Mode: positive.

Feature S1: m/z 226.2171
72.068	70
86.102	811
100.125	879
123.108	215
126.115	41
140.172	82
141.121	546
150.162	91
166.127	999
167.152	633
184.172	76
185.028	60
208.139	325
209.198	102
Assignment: Ion formula probably C14H28NO+. This scan alone may not settle the call. Some main peaks are unassigned, so the spectrum may be mixed. It comes off at 31.2 min.

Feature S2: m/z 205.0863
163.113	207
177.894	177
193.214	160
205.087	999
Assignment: Ion formula probably C12H13O3+. It comes off at 31.1 min.

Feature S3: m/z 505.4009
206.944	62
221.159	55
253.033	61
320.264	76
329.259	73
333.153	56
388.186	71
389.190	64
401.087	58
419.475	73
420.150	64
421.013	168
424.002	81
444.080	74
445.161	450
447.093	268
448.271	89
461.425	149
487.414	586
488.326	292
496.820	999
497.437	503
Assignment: Ion formula probably C30H53N2O4+. This scan alone may not settle the call. Some main peaks are unassigned, so the spectrum may be mixed. It comes off at 31.1 min.

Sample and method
Mass spectrometer: LTQ Velos ETD
Run type: pooled QC
Method: lipidomics LC-MS/MS positive mode
Dataset: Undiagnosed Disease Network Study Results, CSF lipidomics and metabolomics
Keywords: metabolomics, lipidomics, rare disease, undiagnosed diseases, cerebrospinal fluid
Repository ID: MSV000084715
